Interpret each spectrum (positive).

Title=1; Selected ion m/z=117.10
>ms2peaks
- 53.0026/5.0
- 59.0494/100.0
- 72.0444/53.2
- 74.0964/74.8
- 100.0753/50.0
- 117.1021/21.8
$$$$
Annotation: Low-mass fragments fit 100.0753 C5H10NO+. No confident formula. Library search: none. Observed at 4.4 min.

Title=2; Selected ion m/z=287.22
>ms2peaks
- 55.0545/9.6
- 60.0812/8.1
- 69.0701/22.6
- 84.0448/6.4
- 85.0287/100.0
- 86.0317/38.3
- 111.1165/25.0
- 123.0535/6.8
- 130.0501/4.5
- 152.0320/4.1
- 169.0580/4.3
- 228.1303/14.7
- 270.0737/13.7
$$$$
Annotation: Low-mass fragments fit 111.1165 C8H15+, 85.0287 C4H5O2+, 84.0448 C4H6NO+, 69.0701 C5H9+, 60.0812 C3H10N+, 55.0545 C4H7+. Commonly read as 85.0287 (the acylcarnitine marker), though other structures fit. No confident formula. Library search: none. Observed at 4.4 min.

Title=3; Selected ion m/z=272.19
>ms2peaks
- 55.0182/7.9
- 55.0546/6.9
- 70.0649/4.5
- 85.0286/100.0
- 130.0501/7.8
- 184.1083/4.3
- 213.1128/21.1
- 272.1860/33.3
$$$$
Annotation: Low-mass fragments fit 55.0546 C4H7+, 55.0182 C3H3O+. No confident formula. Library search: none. Observed at 4.5 min.

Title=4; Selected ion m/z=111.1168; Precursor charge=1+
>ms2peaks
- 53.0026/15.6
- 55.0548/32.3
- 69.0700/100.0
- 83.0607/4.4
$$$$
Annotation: Low-mass fragments fit 69.0700 C5H9+. No confident formula. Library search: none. Observed at 4.4 min.

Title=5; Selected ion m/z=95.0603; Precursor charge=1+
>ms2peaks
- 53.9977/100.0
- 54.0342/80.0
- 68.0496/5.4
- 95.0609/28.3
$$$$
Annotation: Low-mass fragments fit 68.0496 C4H6N+, 54.0342 C3H4N+. No confident formula. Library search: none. Observed at 4.5 min.

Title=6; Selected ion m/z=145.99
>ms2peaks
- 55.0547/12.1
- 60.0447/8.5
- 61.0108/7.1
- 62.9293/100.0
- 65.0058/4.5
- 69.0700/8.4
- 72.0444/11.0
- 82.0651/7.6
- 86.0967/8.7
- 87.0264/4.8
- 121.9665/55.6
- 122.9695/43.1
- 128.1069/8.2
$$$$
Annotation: Reads as inorganic or metal-containing ion. Confidence 0.80. Observed at 4.4 min.

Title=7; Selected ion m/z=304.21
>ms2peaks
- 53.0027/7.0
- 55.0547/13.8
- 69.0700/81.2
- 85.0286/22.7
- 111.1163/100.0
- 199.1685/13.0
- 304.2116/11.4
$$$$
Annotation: Low-mass fragments fit 111.1163 C8H15+, 85.0286 C4H5O2+, 69.0700 C5H9+, 55.0547 C4H7+. No confident formula. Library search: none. Observed at 4.5 min.

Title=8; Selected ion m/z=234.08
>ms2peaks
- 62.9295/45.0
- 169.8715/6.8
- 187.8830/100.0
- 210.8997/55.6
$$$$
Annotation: Reads as inorganic or metal-containing ion. Confidence 0.80. Observed at 4.4 min.

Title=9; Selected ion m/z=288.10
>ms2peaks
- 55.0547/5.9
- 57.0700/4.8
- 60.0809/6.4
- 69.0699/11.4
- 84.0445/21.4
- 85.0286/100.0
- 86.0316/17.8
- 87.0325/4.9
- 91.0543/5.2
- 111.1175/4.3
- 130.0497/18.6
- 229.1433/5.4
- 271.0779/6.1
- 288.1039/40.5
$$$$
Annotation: Low-mass fragments fit 130.0497 C5H8NO3+, 91.0543 C7H7+, 85.0286 C4H5O2+, 84.0445 C4H6NO+, 69.0699 C5H9+, 60.0809 C3H10N+, 55.0547 C4H7+. Commonly read as 85.0286 (the acylcarnitine marker), 84.0445 (glutamate or glutamine fragment), though other structures fit. No confident formula. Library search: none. Observed at 4.4 min.

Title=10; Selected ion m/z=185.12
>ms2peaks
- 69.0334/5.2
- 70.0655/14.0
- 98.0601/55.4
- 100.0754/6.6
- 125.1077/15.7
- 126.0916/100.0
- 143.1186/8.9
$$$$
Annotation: No confident formula. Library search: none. Observed at 4.4 min.

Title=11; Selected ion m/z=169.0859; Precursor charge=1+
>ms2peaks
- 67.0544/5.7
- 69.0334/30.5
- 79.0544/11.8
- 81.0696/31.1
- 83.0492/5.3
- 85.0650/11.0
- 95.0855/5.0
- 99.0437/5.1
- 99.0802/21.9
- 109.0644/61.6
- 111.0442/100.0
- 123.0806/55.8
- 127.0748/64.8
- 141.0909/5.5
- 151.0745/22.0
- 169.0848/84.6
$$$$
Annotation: Low-mass fragments fit 141.0909 C8H13O2+, 123.0806 C8H11O+, 111.0442 C6H7O2+, 109.0644 C7H9O+, 99.0802 C6H11O+, 99.0437 C5H7O2+, 85.0650 C5H9O+, 83.0492 C5H7O+, 81.0696 C6H9+, 79.0544 C6H7+, 69.0334 C4H5O+, 67.0544 C5H7+. No confident formula. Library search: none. Observed at 4.4 min.

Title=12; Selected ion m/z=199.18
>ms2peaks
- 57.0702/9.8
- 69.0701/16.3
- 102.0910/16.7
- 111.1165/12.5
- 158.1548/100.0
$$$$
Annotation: Low-mass fragments fit 111.1165 C8H15+, 102.0910 C5H12NO+, 69.0701 C5H9+, 57.0702 C4H9+. No confident formula. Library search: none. Observed at 4.4 min.

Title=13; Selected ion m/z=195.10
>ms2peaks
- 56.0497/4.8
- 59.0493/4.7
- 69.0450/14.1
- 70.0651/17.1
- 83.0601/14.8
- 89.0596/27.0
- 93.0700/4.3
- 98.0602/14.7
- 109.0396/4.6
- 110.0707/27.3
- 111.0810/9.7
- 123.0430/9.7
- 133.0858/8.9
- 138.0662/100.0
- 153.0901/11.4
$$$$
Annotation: Low-mass fragments fit 138.0662 C6H8N3O+, 133.0858 C6H13O3+, 89.0596 C4H9O2+, 70.0651 C4H8N+. Commonly read as 89.0596 (polyethylene glycol unit), 70.0651 (proline immonium), though other structures fit. No confident formula. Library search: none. Observed at 4.4 min.

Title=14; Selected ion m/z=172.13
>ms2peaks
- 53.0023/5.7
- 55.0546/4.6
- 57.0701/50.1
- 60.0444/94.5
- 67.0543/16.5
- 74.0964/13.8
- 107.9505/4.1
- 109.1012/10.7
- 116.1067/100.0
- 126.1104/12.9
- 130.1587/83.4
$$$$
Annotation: Low-mass fragments fit 116.1067 C6H14NO+, 74.0964 C4H12N+. No confident formula. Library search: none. Observed at 4.4 min.

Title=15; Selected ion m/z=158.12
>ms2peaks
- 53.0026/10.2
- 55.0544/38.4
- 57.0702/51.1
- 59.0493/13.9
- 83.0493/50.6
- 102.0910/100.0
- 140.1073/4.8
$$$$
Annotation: No confident formula. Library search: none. Observed at 4.5 min.

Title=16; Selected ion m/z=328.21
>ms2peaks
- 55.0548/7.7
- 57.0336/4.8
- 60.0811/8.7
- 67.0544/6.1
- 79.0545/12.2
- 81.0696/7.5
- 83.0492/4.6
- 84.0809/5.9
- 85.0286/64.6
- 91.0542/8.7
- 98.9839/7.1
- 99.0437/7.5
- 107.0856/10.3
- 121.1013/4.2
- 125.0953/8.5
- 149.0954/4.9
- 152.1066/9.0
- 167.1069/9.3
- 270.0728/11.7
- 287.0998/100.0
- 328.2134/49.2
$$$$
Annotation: Low-mass fragments fit 152.1066 C9H14NO+, 107.0856 C8H11+, 99.0437 C5H7O2+, 91.0542 C7H7+, 85.0286 C4H5O2+, 84.0809 C5H10N+, 81.0696 C6H9+, 79.0545 C6H7+, 67.0544 C5H7+, 60.0811 C3H10N+. Commonly read as 85.0286 (the acylcarnitine marker), though other structures fit. No confident formula. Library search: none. Observed at 4.4 min.

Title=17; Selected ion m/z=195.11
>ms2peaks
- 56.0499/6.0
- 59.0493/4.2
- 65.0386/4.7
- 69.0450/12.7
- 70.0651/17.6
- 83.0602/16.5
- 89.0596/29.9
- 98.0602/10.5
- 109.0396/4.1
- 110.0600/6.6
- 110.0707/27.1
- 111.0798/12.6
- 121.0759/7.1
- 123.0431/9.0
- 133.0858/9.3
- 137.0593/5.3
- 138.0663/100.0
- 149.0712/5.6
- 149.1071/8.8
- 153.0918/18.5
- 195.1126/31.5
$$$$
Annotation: Low-mass fragments fit 138.0663 C6H8N3O+, 133.0858 C6H13O3+, 121.0759 C7H9N2+, 98.0602 C5H8NO+, 89.0596 C4H9O2+, 83.0602 C4H7N2+, 70.0651 C4H8N+, 69.0450 C3H5N2+, 56.0499 C3H6N+. Commonly read as 89.0596 (polyethylene glycol unit), 70.0651 (proline immonium), though other structures fit. No confident formula. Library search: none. Observed at 4.4 min.

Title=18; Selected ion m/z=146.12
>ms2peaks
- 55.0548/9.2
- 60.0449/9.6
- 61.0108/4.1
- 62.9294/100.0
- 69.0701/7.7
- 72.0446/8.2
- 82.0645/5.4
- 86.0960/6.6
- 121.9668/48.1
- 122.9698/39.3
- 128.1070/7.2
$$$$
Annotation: Low-mass fragments fit 60.0449 C2H6NO+. No confident formula. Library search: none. Observed at 4.4 min.

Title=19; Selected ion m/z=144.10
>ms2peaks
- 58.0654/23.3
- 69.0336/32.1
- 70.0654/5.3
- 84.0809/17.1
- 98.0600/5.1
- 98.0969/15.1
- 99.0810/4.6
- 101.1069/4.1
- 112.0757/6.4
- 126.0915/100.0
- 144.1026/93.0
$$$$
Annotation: Low-mass fragments fit 112.0757 C6H10NO+, 98.0600 C5H8NO+, 70.0654 C4H8N+, 69.0336 C4H5O+. No confident formula. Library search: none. Observed at 4.5 min.

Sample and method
Species: Homo sapiens
Mass spectrometer: Q Exactive
Run details: extract: chloroform/methanol/water (1:3:1); smoking: ExSmoker; material: urine; clinical group: resistant hypertension patients; method: pHILIC, Q Exactive, positive mode MS/MS
Project: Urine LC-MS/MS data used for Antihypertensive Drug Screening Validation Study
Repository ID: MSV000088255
